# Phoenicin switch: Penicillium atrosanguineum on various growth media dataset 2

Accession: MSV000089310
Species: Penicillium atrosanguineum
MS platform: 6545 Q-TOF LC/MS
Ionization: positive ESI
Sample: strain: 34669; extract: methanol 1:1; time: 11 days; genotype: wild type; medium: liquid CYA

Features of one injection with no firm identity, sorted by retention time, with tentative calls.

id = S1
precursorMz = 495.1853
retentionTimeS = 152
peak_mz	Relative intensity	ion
196.0957	29	C10H14NO3+
197.1063	39	C13H13N2+
225.1012	26	C14H13N2O+
227.1064	31	C15H15O2+
283.1318	37	C18H19O3+
415.1759	100
460.1728	37
460.2100	35
478.2216	56
495.1865	74	C25H27N4O7+ (precursor)
Call: Likely formula C25H26N4O7 ([M+H]+, ion C25H27N4O7+).

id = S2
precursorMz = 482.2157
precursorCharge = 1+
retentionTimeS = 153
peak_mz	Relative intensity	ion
136.0746	41	C8H10NO+
159.1163	29	C12H15+
199.1107	43	C14H15O+
227.1062	100	C15H15O2+
237.1257	43	C17H17O+
239.1428	23	C17H19O+
245.1169	31	C15H17O3+
255.1370	48	C17H19O2+
283.1317	61	C18H19O3+
446.1948	22	C27H28NO5+ loss of 2 H2O
Call: Likely formula C27H31NO7 ([M+H]+, ion C27H32NO7+). A better scan would help confirm this.

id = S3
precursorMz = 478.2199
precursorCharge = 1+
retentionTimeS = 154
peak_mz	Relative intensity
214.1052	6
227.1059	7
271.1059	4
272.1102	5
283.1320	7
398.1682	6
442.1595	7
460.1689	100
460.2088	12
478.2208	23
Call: Best ion formula, uncertain: C28H32NO6+. A better scan would help confirm this. Some main peaks are unassigned, so the spectrum may be mixed.

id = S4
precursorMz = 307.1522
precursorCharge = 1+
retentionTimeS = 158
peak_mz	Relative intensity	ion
55.0540	95	C4H7+
69.0691	32	C5H9+
119.0487	26	C8H7O+
147.0435	20	C9H7O2+
163.0379	40	C9H7O3+
173.0236	28
175.0381	100	C10H7O3+
187.0388	83
189.0539	25	C11H9O3+
201.0528	27
Call: Likely formula C17H22O5 ([M+H]+, ion C17H23O5+). A better scan would help confirm this.
Possible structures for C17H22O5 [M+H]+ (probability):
- CCCCCCCC1CC2=CC(=O)C(C(=O)O)=C(O)C2=CO1 0.14
- none of these 0.86

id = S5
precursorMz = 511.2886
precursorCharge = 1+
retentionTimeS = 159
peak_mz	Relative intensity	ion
72.0811	5	C4H10N+
120.0803	3	C8H10N+
199.1444	5	C10H19N2O2+
247.1427	12	C14H19N2O2+
265.1540	21	C14H21N2O3+
313.1524	18
346.2121	23
364.2155	2
493.2780	3	C28H37N4O4+ loss of H2O
511.2895	100	C28H39N4O5+ (precursor)
Call: Likely formula C28H38N4O5 ([M+H]+, ion C28H39N4O5+). A better scan would help confirm this.
Possible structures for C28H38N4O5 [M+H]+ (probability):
- Bilaid A, CC(C)C(NC(=O)C(N)Cc1ccccc1)C(=O)NC(C(=O)NC(Cc1ccccc1)C(=O)O)C(C)C 0.30
- CC(C)C(N)C(=O)NC(C(=O)NC(Cc1ccccc1)C(=O)NC(Cc1ccccc1)C(=O)O)C(C)C (in silico) 0.04
- none of these 0.66

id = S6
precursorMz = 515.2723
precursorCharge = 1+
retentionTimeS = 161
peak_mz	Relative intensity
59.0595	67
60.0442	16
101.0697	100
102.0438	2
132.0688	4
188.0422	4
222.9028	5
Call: Small ions: 101.0697 C4H9N2O+, 60.0442 C2H6NO+, 59.0595 C2H7N2+.

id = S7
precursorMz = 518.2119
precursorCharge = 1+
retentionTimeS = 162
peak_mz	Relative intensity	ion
172.0717	11	C9H11NNaO+
186.2215	73
218.0782	12
235.1462	5
253.1542	34	C16H22NaO+
297.1443	100
297.3082	4
341.1324	44
474.2256	8	C27H33NNaO5+ loss of CO2
518.2146	25	C28H33NNaO7+ (precursor)
Call: Best ion formula, uncertain: C28H33NNaO7+.

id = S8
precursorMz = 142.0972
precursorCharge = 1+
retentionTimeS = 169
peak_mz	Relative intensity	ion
42.0325	100	C2H4N+
43.0173	70	C2H3O+ loss of C4H9N3
59.0595	33	C2H7N2+ loss of C4H5NO
Call: Likely formula C6H11N3O ([M+H]+, ion C6H12N3O+).

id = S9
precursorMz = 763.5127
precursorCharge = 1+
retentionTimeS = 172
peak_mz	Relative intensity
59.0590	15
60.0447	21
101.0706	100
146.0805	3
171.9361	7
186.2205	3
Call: Small ions: 101.0706 C4H9N2O+, 60.0447 C2H6NO+, 59.0590 C2H7N2+.

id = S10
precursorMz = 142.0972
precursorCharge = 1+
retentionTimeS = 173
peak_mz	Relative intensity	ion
42.0328	100	C2H4N+
43.0172	45	C2H3O+ loss of C4H9N3
43.2283	3
59.0602	16	C2H7N2+ loss of C4H5NO
Call: Likely formula C6H11N3O ([M+H]+, ion C6H12N3O+).

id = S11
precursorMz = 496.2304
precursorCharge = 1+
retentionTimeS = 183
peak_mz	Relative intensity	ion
133.0993	25	C10H13+
147.0426	26	C9H7O2+
150.0905	54	C9H12NO+
159.1161	46	C12H15+
171.1141	38
176.0681	36
199.1104	100	C14H15O+
204.0627	26
227.1026	34
237.1271	56	C17H17O+
Call: Likely formula C28H33NO7 ([M+H]+, ion C28H34NO7+).

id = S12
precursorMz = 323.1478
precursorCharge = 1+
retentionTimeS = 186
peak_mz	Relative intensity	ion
43.0159	20	C2H3O+
55.0532	36	C4H7+
57.0323	27	C3H5O+
67.0541	33	C5H7+
77.0378	20	C6H5+
95.0835	25	C7H11+
135.0436	24	C8H7O2+
157.0265	32
174.0280	26
175.0376	100	C10H7O3+
Call: Best ion formula, uncertain: C17H23O6+.

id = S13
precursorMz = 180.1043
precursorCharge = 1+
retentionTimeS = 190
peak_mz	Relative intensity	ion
60.0802	52	C3H10N+
60.9727	23	CHOS+
78.9849	100	CH3O2S+
98.9846	5
180.1045	38	C7H18NO2S+ (precursor)
Call: Best ion formula, uncertain: C7H18NO2S+. A better scan would help confirm this.

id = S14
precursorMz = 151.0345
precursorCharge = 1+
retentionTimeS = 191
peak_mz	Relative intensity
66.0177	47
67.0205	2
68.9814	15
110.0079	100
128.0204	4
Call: Ranked ion formulas (unconfirmed): C3H7N2O5+ (score 0.11, explains 66%).

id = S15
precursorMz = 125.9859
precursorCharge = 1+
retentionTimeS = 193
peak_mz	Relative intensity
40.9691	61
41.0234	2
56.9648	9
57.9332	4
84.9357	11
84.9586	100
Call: Reads as inorganic or metal-containing ion.
